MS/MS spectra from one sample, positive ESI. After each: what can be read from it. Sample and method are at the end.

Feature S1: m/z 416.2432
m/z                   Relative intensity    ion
58.0654               0.22                  C3H8N+
69.0700               0.17                  C5H9+
74.0601               0.26                  C3H8NO+
81.0700               0.16                  C6H9+
102.0550              0.38                  C4H8NO2+
119.0856              1.00                  C9H11+
120.0656              0.48                  C4H10NO3+
120.0888              0.24
135.0441              0.16                  C8H7O2+
152.0342              0.18                  C7H6NO3+
157.1011              0.15                  C12H13+
159.1170              0.15                  C12H15+
170.0447              0.31                  C7H8NO4+
173.1324              0.27                  C13H17+
188.0554              0.50                  C7H10NO5+
199.1477              0.16                  C15H19+
213.1637              0.21                  C16H21+
229.1951              0.21                  C17H25+
251.1795              0.28                  C19H23+
253.1951              0.18                  C19H25+
269.1899              0.22                  C19H25O+
271.2057              0.48                  C19H27O+
279.1744              0.15                  C20H23O+
297.1848              0.23                  C20H25O2+
370.2370              0.20                  C23H32NO3+ (loss of CH2O2)
385.1985              0.47
398.2312              0.50
416.2429              0.39                  precursor
-> Ion C24H34NO5+, likely [M+H]+ of C24H33NO5; structure open. (p = 0.89). Elutes at 6.1 min.

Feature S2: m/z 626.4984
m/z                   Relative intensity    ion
60.0447               0.45
69.0699               0.01
74.0600               0.01
81.0700               0.01
95.0856               0.02
120.0443              0.01
138.0549              0.02
252.2688              0.01
264.2681              0.02
270.2794              0.02
282.2791              0.14                  C18H36NO+
283.2829              0.02
296.2583              0.01
300.2896              0.16                  C18H38NO2+
301.2929              0.02
318.3000              1.00                  C18H40NO3+
319.3034              0.11
-> Best ion formula, uncertain: C36H68NO7+. (p = 0.51). Elutes at 5.8 min.

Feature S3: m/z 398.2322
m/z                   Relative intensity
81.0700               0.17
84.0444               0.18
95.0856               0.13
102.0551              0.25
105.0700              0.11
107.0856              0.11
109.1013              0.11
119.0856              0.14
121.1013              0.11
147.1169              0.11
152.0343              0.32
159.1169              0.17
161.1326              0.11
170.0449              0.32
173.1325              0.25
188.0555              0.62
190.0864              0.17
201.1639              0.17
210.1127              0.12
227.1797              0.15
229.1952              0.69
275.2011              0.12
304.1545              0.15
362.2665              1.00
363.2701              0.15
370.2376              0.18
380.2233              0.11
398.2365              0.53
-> Precursor loses CO to 370.2376. Low-mass fragments fit 173.1325 C13H17+, 170.0449 C7H8NO4+, 161.1326 C12H17+, 159.1169 C12H15+, 147.1169 C11H15+, 119.0856 C9H11+, 109.1013 C8H13+, 107.0856 C8H11+, 105.0700 C8H9+, 102.0551 C4H8NO2+, 95.0856 C7H11+, 84.0444 C4H6NO+, 81.0700 C6H9+. Possible markers: 84.0444 (glutamate or glutamine fragment). Elutes at 6.0 min.

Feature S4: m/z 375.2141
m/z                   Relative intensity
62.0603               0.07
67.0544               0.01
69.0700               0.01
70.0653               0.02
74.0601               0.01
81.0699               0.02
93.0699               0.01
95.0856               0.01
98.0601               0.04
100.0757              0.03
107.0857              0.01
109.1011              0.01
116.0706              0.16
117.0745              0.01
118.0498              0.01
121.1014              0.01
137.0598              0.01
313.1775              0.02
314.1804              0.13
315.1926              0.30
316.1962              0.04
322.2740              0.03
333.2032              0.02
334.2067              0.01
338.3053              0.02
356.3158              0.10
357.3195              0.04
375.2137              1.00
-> Best ion formula, uncertain: C20H32NaO5+. A better scan would help confirm this. Elutes at 6.1 min.

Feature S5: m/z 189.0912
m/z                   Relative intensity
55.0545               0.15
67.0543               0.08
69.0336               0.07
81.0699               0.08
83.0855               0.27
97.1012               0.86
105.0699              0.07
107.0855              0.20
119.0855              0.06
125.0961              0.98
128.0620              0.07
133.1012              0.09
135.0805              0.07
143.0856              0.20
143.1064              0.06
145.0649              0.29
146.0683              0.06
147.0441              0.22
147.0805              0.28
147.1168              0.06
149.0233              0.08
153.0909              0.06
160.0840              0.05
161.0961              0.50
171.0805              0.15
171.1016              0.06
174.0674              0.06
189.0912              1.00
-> The ion is C12H13O2+. Elutes at 5.8 min.

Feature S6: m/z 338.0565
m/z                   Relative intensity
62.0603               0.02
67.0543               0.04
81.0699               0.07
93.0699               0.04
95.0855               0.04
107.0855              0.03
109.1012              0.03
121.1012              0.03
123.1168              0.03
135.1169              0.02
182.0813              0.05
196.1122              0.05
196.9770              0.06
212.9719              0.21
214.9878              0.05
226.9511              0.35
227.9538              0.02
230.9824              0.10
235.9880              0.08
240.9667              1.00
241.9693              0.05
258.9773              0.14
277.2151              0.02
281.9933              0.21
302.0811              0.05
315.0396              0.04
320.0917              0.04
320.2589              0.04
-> Reads as inorganic or metal-containing ion. (p = 0.80). Elutes at 5.7 min.

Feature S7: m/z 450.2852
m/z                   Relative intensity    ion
67.0544               0.05                  C5H7+
71.0856               0.07                  C5H11+
81.0699               0.05                  C6H9+
95.0855               0.06                  C7H11+
97.1012               0.09                  C7H13+
99.0805               0.07                  C6H11O+
109.1012              0.08                  C8H13+
120.0444              1.00                  C7H6NO+
121.0479              0.05
122.0601              0.05                  C7H8NO+
125.0962              0.11                  C8H13O+
138.0551              0.70                  C7H8NO2+
146.0238              0.05
158.0601              0.09                  C10H8NO+
164.0342              0.10                  C8H6NO3+
189.1122              0.12                  C9H17O4+
202.1227              0.09                  C13H16NO+
220.1333              0.13                  C13H18NO2+
228.1384              0.08                  C15H18NO+
238.1224              0.04
256.1333              0.37
257.1364              0.04
260.1643              0.07                  C16H22NO2+
274.1440              0.28                  C16H20NO3+
277.2163              0.09                  C18H29O2+
292.1544              0.74                  C16H22NO4+
293.1578              0.09
396.2530              0.04                  C25H34NO3+ (loss of 3 H2O)
-> Ion C25H40NO6+, likely [M+H]+ of C25H39NO6; structure open. (p = 0.89). Elutes at 6.0 min.

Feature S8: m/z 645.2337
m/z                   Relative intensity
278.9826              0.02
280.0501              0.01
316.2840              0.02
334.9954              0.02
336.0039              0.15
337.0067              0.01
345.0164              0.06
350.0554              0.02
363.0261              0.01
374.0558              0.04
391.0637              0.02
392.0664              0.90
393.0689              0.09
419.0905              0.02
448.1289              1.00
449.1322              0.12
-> Best ion formula, uncertain: C33H39O13+. What was isolated is the M+2 isotope of that ion. Elutes at 5.6 min.

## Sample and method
Organism or sample type: Alternaria
Instrument: Q Exactive
This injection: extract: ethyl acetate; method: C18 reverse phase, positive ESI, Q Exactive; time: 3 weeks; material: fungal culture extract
Study: Chemical and Genetic Fungal Diversity
Tags: LCMS, ALTERNARIA
